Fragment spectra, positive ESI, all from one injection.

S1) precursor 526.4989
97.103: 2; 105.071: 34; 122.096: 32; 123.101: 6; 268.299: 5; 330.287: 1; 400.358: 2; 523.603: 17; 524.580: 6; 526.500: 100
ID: C36H64NO+; most likely C36H63NO as [M+H]+. No structure assigned. (p = 0.85). It comes off at 12.3 min.
Peak formulas, by exact mass: 105.071 C8H9+; 122.096 C8H12N+; 268.299 C18H38N+; 400.358 C27H46NO+; 526.500 precursor

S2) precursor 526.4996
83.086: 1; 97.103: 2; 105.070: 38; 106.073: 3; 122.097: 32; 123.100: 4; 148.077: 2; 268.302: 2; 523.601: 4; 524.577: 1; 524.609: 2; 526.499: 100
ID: C36H64NO+; most likely C36H63NO as [M+H]+. No structure assigned. (p = 0.84). It comes off at 12.3 min.
Peak formulas, by exact mass: 105.070 C8H9+; 122.097 C8H12N+; 526.499 precursor

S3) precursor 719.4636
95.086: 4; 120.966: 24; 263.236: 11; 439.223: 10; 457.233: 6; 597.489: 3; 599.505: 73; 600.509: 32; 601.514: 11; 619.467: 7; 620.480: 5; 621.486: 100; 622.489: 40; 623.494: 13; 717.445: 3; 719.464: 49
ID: The ion is C39H69NaO8P+. This ion alone may not settle the call. It comes off at 12.4 min.

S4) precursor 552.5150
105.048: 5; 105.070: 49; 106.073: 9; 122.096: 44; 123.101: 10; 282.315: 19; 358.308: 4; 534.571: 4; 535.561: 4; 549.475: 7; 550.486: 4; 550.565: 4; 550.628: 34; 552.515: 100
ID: Best ion formula, uncertain: C38H66NO+. This scan alone may not settle the call. (p = 0.74). It comes off at 12.4 min.
Peak formulas, by exact mass: 105.070 C8H9+; 122.096 C8H12N+; 282.315 C19H40N+; 552.515 precursor

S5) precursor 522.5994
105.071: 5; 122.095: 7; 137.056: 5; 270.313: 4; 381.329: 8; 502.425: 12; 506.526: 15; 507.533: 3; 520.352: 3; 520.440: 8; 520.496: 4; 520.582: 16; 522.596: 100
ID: The ion is C36H76N+. This scan alone may not settle the call. It comes off at 12.5 min.

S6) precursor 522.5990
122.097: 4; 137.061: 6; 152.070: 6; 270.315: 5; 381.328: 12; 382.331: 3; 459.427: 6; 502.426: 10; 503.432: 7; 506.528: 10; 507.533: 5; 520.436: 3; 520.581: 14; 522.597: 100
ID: The ion is C36H76N+. This scan alone may not settle the call. It comes off at 12.5 min.

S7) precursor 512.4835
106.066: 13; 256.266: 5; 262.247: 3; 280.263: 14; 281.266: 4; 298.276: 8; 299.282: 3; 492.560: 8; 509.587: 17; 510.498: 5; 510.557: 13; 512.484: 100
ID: Best ion formula, uncertain: C35H62NO+. This ion alone may not settle the call. It comes off at 12.5 min.

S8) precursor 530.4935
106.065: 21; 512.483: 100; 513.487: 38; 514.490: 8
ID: C35H64NO2+; most likely C35H63NO2 as [M+H]+. No structure assigned. (p = 0.78). It comes off at 12.5 min.
Peak formulas, by exact mass: 106.065 C7H8N+; 512.483 C35H62NO+ (loss of H2O)

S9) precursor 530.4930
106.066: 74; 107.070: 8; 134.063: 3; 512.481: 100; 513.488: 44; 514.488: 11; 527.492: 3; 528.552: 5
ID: C35H64NO2+; most likely C35H63NO2 as [M+H]+. No structure assigned. (p = 0.78). It comes off at 12.5 min.
Peak formulas, by exact mass: 106.066 C7H8N+; 512.481 C35H62NO+ (loss of H2O)

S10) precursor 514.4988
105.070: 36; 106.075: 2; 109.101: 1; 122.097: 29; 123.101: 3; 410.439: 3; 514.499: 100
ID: Tentative formulas, best first: C35H64NO+ (71% of fragment height). The first would be C35H63NO as [M+H]+. If C35H64NO+: fragment formulas: 122.097 C8H12N+, 105.070 C8H9+. It comes off at 12.6 min.

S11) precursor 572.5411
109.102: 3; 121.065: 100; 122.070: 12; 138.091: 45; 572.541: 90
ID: [M+H]+ of C38H69NO2; probably N-[2-(4-hydroxyphenyl)ethyl]triacontanamide, CCCCCCCCCCCCCCCCCCCCCCCCCCCCCC(=O)NCCc1ccc(O)cc1 or a near isomer. Class: Phenols. (p = 0.85). It comes off at 12.8 min.
Peak formulas, by exact mass: 121.065 C8H9O+; 138.091 C8H12NO+; 572.541 precursor
Structure candidates for C38H69NO2 [M+H]+, most likely first: 0.21 N-[2-(4-hydroxyphenyl)ethyl]triacontanamide, CCCCCCCCCCCCCCCCCCCCCCCCCCCCCC(=O)NCCc1ccc(O)cc1; 0.79 something else

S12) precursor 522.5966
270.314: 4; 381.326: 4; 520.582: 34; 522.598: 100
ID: The ion is C36H76N+. It comes off at 12.8 min.

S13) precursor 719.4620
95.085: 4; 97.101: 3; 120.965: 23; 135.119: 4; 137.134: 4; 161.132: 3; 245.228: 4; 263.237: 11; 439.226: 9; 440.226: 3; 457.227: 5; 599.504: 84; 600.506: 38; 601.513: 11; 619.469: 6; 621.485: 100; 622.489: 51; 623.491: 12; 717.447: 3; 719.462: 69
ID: A weak lead: PA 36:4, C39H69O8P, [M+Na]+. (p = 0.55). It comes off at 12.9 min.
Peak formulas, by exact mass: 95.085 C7H11+; 263.237 C18H31O+; 439.226 C23H36O6P+; 599.504 C37H68NaO4+; 621.485 C39H66NaO4+ (loss of H3PO4); 719.462 precursor

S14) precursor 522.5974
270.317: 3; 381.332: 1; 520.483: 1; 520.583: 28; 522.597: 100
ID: The ion is C36H76N+. It comes off at 12.9 min.

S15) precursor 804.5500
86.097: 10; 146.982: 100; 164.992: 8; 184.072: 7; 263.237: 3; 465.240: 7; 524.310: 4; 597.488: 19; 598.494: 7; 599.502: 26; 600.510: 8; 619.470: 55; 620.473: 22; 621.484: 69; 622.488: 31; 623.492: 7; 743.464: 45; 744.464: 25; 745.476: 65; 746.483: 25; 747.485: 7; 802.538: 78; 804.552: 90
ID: A weak lead: PC 36:4, C44H80NO8P, [M+Na]+. (p = 0.62). It comes off at 13.0 min.
Peak formulas, by exact mass: 86.097 C5H12N+; 146.982 C2H5NaO4P+; 164.992 C2H7NaO5P+; 745.476 C41H71NaO8P+ (loss of C3H9N); 746.483 C41H72NaO8P+•; 804.552 precursor

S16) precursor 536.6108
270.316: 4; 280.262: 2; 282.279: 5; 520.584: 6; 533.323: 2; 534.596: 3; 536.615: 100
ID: Best ion formula, uncertain: C37H78N+. This scan alone may not settle the call. It comes off at 13.0 min.

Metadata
Source given for the study: food metagenome
Mass spectrometer: maXis
Extract: ethanol-water
Method: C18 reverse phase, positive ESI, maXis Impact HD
Material: food
Dataset: GFOP - Food - Plate1-26;28
